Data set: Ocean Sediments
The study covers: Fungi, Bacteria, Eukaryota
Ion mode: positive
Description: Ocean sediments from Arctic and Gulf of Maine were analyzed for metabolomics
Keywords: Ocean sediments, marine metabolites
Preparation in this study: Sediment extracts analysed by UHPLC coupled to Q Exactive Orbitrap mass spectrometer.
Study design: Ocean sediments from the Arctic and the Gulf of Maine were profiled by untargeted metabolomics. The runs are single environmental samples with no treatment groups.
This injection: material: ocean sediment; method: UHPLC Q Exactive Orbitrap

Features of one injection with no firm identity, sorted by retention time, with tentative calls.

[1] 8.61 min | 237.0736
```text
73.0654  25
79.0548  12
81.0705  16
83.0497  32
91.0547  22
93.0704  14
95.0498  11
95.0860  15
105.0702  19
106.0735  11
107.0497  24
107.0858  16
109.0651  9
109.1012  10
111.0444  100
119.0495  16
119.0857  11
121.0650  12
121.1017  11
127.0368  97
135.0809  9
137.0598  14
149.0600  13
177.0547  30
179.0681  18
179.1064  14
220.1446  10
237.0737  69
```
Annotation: Ion formula probably C10H14NaO5+.
Peaks:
  73.0654 C4H9O+
  79.0548 C6H7+
  81.0705 C6H9+
  83.0497 C5H7O+
  91.0547 C7H7+
  93.0704 C7H9+
  95.0498 C6H7O+
  95.0860 C7H11+
  105.0702 C8H9+
  107.0497 C7H7O+
  107.0858 C8H11+
  109.0651 C7H9O+
  109.1012 C8H13+
  111.0444 C6H7O2+
  119.0495 C8H7O+
  119.0857 C9H11+
  121.0650 C8H9O+
  127.0368 C4H8NaO3+
  135.0809 C9H11O+
  137.0598 C8H9O2+
  149.0600 C9H9O2+
  177.0547 C10H9O3+
  179.0681 C8H12NaO3+
  237.0737 C10H14NaO5+ precursor

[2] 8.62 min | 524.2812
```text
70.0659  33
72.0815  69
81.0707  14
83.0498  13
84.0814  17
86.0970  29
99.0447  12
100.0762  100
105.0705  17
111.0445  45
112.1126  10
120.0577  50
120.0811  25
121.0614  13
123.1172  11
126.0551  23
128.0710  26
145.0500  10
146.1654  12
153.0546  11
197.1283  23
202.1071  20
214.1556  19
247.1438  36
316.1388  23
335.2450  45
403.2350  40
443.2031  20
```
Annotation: Fragments with one fitting formula: 153.0546 C8H9O3+, 146.1654 C7H20N3+, 145.0500 C6H9O4+, 128.0710 C6H10NO2+, 126.0551 C6H8NO2+, 123.1172 C9H15+, 120.0811 C8H10N+, 112.1126 C7H14N+, 111.0445 C6H7O2+, 105.0705 C8H9+, 100.0762 C5H10NO+, 99.0447 C5H7O2+, 86.0970 C5H12N+, 84.0814 C5H10N+, 83.0498 C5H7O+. No formula scored well. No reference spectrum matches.

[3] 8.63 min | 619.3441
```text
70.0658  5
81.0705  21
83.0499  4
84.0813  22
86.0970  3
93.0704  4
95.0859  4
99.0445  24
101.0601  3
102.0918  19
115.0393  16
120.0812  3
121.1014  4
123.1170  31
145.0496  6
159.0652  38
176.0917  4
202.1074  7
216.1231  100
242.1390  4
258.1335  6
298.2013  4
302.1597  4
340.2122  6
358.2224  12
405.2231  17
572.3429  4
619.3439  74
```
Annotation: Ion formula probably C30H47N6O8+. This spectrum alone may not be enough to confirm it.
Peaks:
  70.0658 C4H8N+
  81.0705 C6H9+
  84.0813 C5H10N+
  95.0859 C7H11+
  99.0445 C5H7O2+
  102.0918 C5H12NO+
  115.0393 C5H7O3+
  121.1014 C9H13+
  123.1170 C9H15+
  145.0496 C6H9O4+
  159.0652 C7H11O4+
  176.0917 C7H14NO4+
  202.1074 C9H16NO4+
  216.1231 C10H18NO4+
  242.1390 C12H20NO4+
  258.1335 C12H20NO5+
  302.1597 C14H24NO6+
  340.2122 C18H30NO5+
  358.2224 C18H32NO6+
  405.2231 C18H33N2O8+
  619.3439 C30H47N6O8+ precursor

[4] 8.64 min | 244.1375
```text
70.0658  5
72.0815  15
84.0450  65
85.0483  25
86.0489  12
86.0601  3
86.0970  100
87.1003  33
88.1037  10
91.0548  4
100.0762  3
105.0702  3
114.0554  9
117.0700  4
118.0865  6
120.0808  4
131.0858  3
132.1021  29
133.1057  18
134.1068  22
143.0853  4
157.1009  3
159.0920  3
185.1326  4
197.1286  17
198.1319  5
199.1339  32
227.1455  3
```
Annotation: Fragments with one fitting formula: 132.1021 C6H14NO2+, 118.0865 C5H12NO2+, 114.0554 C5H8NO2+, 86.0970 C5H12N+, 84.0450 C4H6NO+. No formula scored well. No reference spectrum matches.

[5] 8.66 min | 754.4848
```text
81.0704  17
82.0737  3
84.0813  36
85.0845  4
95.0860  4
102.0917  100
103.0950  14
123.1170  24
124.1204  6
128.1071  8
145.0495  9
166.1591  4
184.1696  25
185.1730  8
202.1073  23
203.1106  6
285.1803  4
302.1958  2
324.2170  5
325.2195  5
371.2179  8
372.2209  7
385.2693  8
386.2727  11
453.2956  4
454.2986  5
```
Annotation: Fragments with one fitting formula: 128.1071 C7H14NO+, 123.1170 C9H15+, 102.0917 C5H12NO+, 84.0813 C5H10N+, 81.0704 C6H9+. No formula scored well. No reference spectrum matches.

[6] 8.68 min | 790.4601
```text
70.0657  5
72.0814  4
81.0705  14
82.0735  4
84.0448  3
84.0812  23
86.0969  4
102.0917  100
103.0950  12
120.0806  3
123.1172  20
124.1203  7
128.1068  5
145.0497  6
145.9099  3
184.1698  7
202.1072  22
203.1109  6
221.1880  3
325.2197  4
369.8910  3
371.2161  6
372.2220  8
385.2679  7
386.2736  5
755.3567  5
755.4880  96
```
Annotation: Fragments with one fitting formula: 145.0497 C6H9O4+, 123.1172 C9H15+, 102.0917 C5H12NO+, 84.0812 C5H10N+, 81.0705 C6H9+. No formula scored well. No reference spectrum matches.

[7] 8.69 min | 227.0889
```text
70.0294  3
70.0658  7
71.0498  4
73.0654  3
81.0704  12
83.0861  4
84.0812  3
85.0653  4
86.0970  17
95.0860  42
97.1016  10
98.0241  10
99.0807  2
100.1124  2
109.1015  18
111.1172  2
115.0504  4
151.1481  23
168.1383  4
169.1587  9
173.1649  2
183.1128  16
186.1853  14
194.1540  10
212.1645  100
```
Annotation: Fragments with one fitting formula: 97.1016 C7H13+, 95.0860 C7H11+, 81.0704 C6H9+. No formula scored well. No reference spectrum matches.

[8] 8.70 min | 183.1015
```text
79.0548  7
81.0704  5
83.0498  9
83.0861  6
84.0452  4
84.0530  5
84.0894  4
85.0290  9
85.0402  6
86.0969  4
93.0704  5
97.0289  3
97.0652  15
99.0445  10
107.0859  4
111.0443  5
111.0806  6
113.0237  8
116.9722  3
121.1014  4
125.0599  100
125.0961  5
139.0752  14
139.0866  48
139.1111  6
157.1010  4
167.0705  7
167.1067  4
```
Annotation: C10H15O3+; most likely C10H14O3 as [M+H]+. No structure assigned.
Peaks:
  79.0548 C6H7+
  81.0704 C6H9+
  83.0498 C5H7O+
  83.0861 C6H11+
  85.0290 C4H5O2+
  93.0704 C7H9+
  97.0652 C6H9O+
  99.0445 C5H7O2+
  107.0859 C8H11+
  111.0443 C6H7O2+
  111.0806 C7H11O+
  113.0237 C5H5O3+
  125.0599 C7H9O2+
  125.0961 C8H13O+
  139.0752 C8H11O2+
  139.1111 C9H15O+
  167.0705 C9H11O3+

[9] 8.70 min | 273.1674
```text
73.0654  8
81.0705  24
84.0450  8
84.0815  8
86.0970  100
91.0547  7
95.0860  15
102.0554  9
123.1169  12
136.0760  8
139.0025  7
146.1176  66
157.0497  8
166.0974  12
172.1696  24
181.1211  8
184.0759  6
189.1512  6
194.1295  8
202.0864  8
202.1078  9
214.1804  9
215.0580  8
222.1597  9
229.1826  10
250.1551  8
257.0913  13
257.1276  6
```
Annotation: Fragments with one fitting formula: 166.0974 C8H12N3O+, 136.0760 C8H10NO+, 123.1169 C9H15+, 95.0860 C7H11+, 91.0547 C7H7+, 86.0970 C5H12N+, 84.0450 C4H6NO+, 81.0705 C6H9+, 73.0654 C4H9O+. No formula scored well. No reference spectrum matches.

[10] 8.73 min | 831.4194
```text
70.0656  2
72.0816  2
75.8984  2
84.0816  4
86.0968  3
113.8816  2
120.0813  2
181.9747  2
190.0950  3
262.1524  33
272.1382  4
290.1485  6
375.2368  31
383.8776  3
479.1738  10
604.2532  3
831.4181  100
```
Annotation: Fragments with one fitting formula: 120.0813 C8H10N+, 86.0968 C5H12N+, 70.0656 C4H8N+. No formula scored well. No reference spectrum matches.

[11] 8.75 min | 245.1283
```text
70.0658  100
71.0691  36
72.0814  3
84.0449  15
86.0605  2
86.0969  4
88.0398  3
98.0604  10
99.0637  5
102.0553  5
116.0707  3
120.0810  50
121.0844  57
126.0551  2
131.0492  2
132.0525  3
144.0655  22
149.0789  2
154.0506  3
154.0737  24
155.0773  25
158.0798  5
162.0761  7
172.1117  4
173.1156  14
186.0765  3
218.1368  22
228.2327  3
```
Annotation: [M+H]+ of C14H16N2O2; probably cyclo(L-Phe-D-Pro), O=C1NC(Cc2ccccc2)C(=O)N2CCCC12 or a near isomer. Class: Carboxylic acids and derivatives.
Structure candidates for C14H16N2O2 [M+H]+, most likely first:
  cyclo(L-Phe-D-Pro), O=C1NC(Cc2ccccc2)C(=O)N2CCCC12: 0.85
  other: 0.15
Peaks:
  70.0658 C4H8N+
  84.0449 C4H6NO+
  86.0969 C5H12N+
  98.0604 C5H8NO+
  102.0553 C4H8NO2+
  120.0810 C8H10N+
  154.0737 C7H10N2O2+•

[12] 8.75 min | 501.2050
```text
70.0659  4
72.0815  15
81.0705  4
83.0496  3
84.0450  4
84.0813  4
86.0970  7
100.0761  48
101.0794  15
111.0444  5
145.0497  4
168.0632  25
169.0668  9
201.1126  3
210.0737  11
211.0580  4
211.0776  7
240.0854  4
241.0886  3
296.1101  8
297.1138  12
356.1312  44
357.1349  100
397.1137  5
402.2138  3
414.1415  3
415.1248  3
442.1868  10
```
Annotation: Fragments with one fitting formula: 111.0444 C6H7O2+, 100.0761 C5H10NO+, 86.0970 C5H12N+. No formula scored well. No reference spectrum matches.

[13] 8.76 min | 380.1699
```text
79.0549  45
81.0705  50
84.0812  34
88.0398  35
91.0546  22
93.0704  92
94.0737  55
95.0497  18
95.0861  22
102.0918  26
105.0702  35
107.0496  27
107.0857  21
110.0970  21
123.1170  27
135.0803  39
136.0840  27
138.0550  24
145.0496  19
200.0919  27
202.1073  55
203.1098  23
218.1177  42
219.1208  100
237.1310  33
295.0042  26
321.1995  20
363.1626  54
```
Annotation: Ion formula probably C19H26NO7+.
Peaks:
  79.0549 C6H7+
  81.0705 C6H9+
  84.0812 C5H10N+
  88.0398 C3H6NO2+
  91.0546 C7H7+
  93.0704 C7H9+
  95.0497 C6H7O+
  95.0861 C7H11+
  102.0918 C5H12NO+
  105.0702 C8H9+
  107.0496 C7H7O+
  107.0857 C8H11+
  110.0970 C7H12N+
  123.1170 C9H15+
  135.0803 C9H11O+
  138.0550 C7H8NO2+
  145.0496 C6H9O4+
  200.0919 C9H14NO4+
  202.1073 C9H16NO4+
  218.1177 C13H16NO2+

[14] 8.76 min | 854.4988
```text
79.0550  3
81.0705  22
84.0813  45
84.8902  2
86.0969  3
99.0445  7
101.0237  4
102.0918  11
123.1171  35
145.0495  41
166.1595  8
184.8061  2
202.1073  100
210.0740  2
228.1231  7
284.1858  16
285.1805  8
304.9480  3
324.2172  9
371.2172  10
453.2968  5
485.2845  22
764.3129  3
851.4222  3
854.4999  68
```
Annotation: Fragments with one fitting formula: 166.1595 C11H20N+, 123.1171 C9H15+, 102.0918 C5H12NO+, 99.0445 C5H7O2+, 84.0813 C5H10N+, 81.0705 C6H9+. No formula scored well. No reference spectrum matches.

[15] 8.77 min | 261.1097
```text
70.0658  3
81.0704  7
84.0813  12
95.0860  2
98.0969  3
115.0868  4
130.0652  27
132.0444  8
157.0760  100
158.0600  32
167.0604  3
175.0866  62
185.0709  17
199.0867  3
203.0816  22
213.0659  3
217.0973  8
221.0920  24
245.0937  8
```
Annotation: Fragments with one fitting formula: 157.0760 C10H9N2+, 130.0652 C9H8N+, 84.0813 C5H10N+, 81.0704 C6H9+. No formula scored well. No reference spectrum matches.

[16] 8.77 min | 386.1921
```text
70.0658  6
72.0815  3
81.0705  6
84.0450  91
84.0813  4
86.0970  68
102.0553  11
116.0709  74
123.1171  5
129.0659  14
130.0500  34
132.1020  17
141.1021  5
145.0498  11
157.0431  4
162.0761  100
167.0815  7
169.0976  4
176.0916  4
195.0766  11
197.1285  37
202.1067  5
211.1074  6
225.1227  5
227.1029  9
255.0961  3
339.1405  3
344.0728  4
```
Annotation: C17H28N3O7+; most likely C17H27N3O7 as [M+H]+. No structure assigned.
Peaks:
  70.0658 C4H8N+
  81.0705 C6H9+
  84.0450 C4H6NO+
  84.0813 C5H10N+
  86.0970 C5H12N+
  102.0553 C4H8NO2+
  116.0709 C5H10NO2+
  123.1171 C9H15+
  129.0659 C5H9N2O2+
  130.0500 C5H8NO3+
  132.1020 C6H14NO2+
  141.1021 C7H13N2O+
  145.0498 C6H9O4+
  162.0761 C6H12NO4+
  167.0815 C8H11N2O2+
  195.0766 C9H11N2O3+
  197.1285 C10H17N2O2+
  211.1074 C10H15N2O3+
  227.1029 C10H15N2O4+

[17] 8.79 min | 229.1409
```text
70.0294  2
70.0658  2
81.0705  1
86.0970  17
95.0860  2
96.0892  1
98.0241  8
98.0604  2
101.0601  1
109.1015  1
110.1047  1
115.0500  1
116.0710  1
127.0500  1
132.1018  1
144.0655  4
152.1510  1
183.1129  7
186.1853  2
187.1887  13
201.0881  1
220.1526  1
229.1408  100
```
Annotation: No formula scored well. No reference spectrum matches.

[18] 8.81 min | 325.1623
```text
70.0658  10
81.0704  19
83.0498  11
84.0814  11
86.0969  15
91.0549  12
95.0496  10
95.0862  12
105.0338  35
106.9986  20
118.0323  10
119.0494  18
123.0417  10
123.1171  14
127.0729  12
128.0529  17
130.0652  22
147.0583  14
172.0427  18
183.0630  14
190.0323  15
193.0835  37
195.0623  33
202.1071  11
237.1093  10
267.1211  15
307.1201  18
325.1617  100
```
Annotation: Fragments with one fitting formula: 130.0652 C9H8N+, 123.1171 C9H15+, 95.0862 C7H11+, 95.0496 C6H7O+, 91.0549 C7H7+, 86.0969 C5H12N+, 84.0814 C5H10N+, 83.0498 C5H7O+, 81.0704 C6H9+, 70.0658 C4H8N+. No formula scored well. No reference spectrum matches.

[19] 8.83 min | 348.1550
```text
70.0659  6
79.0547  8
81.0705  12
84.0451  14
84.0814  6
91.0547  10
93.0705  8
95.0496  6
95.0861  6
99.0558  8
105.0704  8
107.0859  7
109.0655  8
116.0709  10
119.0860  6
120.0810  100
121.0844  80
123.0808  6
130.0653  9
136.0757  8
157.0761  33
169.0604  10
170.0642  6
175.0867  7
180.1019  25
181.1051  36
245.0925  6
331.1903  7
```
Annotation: Ion formula probably C17H22N3O5+.
Peaks:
  70.0659 C4H8N+
  79.0547 C6H7+
  81.0705 C6H9+
  84.0451 C4H6NO+
  84.0814 C5H10N+
  91.0547 C7H7+
  93.0705 C7H9+
  95.0496 C6H7O+
  95.0861 C7H11+
  99.0558 C4H7N2O+
  105.0704 C8H9+
  107.0859 C8H11+
  109.0655 C7H9O+
  116.0709 C5H10NO2+
  119.0860 C9H11+
  120.0810 C8H10N+
  123.0808 C8H11O+
  130.0653 C9H8N+
  136.0757 C8H10NO+
  157.0761 C10H9N2+
  169.0604 C7H9N2O3+
  175.0867 C10H11N2O+
  180.1019 C10H14NO2+
  245.0925 C13H13N2O3+
